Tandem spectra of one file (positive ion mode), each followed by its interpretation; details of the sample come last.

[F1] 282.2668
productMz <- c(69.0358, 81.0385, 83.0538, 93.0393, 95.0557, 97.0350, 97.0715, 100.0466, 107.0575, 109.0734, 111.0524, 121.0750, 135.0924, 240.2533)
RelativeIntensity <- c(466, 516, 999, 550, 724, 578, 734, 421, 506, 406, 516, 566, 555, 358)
No annotation. It comes off at 6.0 min.

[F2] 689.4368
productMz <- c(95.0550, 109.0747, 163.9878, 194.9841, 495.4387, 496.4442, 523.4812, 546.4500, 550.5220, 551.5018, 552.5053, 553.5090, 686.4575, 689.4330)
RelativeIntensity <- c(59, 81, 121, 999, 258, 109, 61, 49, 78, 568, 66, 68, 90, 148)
annotation <- c(NA, NA, NA, NA, "C29H60NaO4+ loss of C5H7O6P", NA, NA, NA, NA, NA, NA, NA, NA, "C34H67NaO10P+ precursor")
Ion formula probably C34H67NaO10P+. It comes off at 6.2 min.

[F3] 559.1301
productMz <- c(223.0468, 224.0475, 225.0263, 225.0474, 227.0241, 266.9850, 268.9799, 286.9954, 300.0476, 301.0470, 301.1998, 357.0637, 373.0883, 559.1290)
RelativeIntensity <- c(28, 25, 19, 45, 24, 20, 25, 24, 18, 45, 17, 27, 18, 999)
annotation <- c(NA, NA, NA, NA, NA, NA, "C13H7ClNaOS+", NA, "C19H10NOS+", NA, NA, NA, NA, "C26H25ClN6NaO3S+ precursor")
Ion formula probably C26H25ClN6NaO3S+. A better scan would help confirm this. It comes off at 6.2 min.
Possible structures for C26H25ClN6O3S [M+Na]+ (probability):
N#CCCN(C1CCCC1)S(=O)(=O)c1ccc(Nc2ncc3c(n2)-c2ccc(Cl)cc2NC(=O)C3)cc1: 0.08
[C-]#[N+]CCN(C1CCCC1)S(=O)(=O)c1ccc(Nc2ncc3c(n2)-c2ccc(Cl)cc2NC(=O)C3)cc1: 0.03
none of these: 0.89

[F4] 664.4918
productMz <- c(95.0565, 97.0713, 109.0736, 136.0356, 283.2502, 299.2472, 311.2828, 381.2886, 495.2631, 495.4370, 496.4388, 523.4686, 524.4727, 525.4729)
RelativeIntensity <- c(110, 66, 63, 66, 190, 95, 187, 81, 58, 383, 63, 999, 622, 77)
The ion is C35H71NO8P+. It comes off at 6.4 min.

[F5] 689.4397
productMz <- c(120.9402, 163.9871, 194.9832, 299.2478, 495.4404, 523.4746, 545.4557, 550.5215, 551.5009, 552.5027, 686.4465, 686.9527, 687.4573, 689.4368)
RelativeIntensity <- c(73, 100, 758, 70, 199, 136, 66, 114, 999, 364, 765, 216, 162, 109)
Ion formula probably C34H67NaO10P+. This ion alone may not settle the call. Some main peaks are unassigned, so the spectrum may be mixed. It comes off at 6.7 min.

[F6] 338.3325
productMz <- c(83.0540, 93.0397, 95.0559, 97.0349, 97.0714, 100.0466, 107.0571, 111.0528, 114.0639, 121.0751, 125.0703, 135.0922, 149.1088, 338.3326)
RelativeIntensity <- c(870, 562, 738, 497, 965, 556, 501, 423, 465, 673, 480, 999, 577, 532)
Fragments with one fitting formula: 135.0922 C8H11N2+. It comes off at 6.8 min.

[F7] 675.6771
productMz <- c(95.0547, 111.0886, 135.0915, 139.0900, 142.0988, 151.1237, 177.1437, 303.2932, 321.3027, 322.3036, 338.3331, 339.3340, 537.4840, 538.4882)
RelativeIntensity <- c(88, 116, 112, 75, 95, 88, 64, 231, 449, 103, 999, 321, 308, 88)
Fragments with one fitting formula: 135.0915 C8H11N2+. It comes off at 6.8 min.

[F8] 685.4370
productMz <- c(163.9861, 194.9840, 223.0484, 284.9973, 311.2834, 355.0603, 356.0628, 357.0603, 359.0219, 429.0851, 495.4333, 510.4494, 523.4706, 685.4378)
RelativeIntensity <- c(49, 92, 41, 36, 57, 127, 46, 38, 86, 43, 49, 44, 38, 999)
The ion is C42H63NaO4P+. This ion alone may not settle the call. It comes off at 6.9 min.

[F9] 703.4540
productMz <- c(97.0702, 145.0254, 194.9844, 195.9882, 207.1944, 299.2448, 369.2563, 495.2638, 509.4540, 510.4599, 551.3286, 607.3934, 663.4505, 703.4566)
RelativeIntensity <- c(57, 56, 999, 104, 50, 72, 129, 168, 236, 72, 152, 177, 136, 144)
annotation <- c(NA, NA, NA, NA, NA, NA, NA, NA, "C30H62NaO4+ loss of C5H7O6P", NA, NA, "C29H61NaO9P+ loss of C6H8O", NA, "C35H69NaO10P+ precursor")
Ion formula probably C35H69NaO10P+. It comes off at 7.1 min.

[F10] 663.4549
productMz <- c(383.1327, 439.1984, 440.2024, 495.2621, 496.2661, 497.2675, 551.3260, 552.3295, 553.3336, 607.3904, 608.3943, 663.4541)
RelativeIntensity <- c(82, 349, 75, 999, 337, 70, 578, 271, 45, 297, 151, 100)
The ion is C42H64O4P+. A better scan would help confirm this. It comes off at 7.3 min.

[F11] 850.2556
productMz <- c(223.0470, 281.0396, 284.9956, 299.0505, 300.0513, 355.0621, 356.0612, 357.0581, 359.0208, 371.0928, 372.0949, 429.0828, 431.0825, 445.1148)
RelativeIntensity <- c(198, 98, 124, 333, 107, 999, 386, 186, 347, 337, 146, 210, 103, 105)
annotation <- c("C10H9NO5+•", NA, "C6H7NO12+•", NA, NA, NA, "C14H14NO10+", NA, NA, NA, NA, "C21H17O10+", "C17H19O13+", "C25H19NO7+•")
Ion formula probably C42H44NO18+. This ion alone may not settle the call. It comes off at 7.6 min.

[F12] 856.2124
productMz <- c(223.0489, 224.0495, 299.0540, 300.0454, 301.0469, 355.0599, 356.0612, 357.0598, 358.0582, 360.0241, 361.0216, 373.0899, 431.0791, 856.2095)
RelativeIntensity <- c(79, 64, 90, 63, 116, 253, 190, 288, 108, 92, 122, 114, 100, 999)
Ion formula probably C42H40NaO18+. The selected precursor is its M+1 isotope peak. It comes off at 7.6 min.

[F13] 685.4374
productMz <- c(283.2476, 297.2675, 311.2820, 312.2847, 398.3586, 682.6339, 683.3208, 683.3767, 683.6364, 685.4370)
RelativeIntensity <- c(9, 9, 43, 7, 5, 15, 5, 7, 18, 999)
The ion is C42H63NaO4P+. This ion alone may not settle the call. It comes off at 8.3 min.

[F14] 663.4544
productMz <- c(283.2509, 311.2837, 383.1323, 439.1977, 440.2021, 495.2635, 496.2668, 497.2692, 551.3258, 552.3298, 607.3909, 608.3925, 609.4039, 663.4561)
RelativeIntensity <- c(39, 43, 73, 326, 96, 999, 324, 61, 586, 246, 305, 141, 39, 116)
The ion is C42H64O4P+. It comes off at 8.3 min.

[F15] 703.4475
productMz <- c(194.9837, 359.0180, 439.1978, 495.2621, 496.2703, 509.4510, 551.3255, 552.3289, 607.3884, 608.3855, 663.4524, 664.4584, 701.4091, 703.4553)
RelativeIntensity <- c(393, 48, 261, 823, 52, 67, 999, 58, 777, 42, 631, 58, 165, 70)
annotation <- c(NA, NA, NA, "C28H41NaO4P+", NA, NA, "C32H49NaO4P+ loss of C10H16O", NA, "C36H57NaO4P+ loss of C6H8O", NA, NA, NA, NA, NA)
Ion formula probably C42H65NaO5P+. It comes off at 8.5 min.

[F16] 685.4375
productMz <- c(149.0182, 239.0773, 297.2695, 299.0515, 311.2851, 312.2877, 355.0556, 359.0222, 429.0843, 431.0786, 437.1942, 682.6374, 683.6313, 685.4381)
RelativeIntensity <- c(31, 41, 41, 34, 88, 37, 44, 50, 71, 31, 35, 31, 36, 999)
The ion is C42H63NaO4P+. This ion alone may not settle the call. It comes off at 8.9 min.

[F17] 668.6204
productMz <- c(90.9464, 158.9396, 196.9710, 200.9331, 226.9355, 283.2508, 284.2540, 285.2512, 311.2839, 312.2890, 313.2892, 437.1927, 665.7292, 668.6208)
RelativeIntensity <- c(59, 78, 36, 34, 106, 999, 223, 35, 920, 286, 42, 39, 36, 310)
Ion formula probably C41H82NO5+. The call may need more than this one scan. It comes off at 9.1 min.

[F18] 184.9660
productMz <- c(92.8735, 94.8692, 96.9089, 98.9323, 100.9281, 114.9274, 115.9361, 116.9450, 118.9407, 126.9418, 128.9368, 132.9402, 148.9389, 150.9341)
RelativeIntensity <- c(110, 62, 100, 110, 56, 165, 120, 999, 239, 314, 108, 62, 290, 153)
Likely inorganic or metal-containing ion. It comes off at 9.4 min.

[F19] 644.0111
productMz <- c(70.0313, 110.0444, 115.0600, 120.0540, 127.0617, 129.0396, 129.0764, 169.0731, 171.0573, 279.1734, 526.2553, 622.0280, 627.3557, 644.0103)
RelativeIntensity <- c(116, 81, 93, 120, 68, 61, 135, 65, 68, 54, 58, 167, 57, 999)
Likely inorganic or metal-containing ion. A better scan would help confirm this. It comes off at 9.6 min.

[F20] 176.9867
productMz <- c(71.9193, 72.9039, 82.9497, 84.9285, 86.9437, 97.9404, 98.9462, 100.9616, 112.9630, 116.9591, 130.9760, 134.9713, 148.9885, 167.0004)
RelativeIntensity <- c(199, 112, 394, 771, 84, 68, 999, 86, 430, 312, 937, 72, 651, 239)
Likely inorganic or metal-containing ion. It comes off at 9.6 min.

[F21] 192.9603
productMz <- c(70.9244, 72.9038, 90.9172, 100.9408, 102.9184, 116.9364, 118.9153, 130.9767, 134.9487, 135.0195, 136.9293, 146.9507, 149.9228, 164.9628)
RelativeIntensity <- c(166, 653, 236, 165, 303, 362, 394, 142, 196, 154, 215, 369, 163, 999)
Likely inorganic or metal-containing ion. It comes off at 9.6 min.

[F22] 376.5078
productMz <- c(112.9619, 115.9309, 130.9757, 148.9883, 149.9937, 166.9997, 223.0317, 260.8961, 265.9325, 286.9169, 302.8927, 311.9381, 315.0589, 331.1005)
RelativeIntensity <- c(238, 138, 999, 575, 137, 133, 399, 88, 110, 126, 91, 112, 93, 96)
Likely inorganic or metal-containing ion. A better scan would help confirm this. It comes off at 9.6 min.

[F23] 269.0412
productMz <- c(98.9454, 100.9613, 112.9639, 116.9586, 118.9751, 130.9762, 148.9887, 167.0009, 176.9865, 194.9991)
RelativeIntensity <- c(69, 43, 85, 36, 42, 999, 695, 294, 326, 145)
Likely inorganic or metal-containing ion. It comes off at 9.6 min.

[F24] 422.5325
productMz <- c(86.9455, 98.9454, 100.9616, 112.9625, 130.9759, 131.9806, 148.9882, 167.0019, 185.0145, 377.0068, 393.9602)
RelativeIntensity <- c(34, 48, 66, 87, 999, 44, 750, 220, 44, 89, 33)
Likely inorganic or metal-containing ion. It comes off at 9.7 min.

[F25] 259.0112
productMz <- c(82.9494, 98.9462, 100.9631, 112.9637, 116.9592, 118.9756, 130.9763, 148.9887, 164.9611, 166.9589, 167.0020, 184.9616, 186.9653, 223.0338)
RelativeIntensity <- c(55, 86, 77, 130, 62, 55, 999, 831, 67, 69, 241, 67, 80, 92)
Likely inorganic or metal-containing ion. A better scan would help confirm this. It comes off at 9.9 min.

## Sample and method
Source: Staphylococcus sp.
Acquired on: impact HD
Preparation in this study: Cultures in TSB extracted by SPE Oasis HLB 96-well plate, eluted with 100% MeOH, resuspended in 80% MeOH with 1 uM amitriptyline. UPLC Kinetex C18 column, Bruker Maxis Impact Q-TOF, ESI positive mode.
Medium: TSB
Material: culture extract of skin isolate
Extract: SPE HLB, 100% MeOH elution
Setting: human skin isolate
Dataset: Human Skin Microbiome Isolates
Keywords: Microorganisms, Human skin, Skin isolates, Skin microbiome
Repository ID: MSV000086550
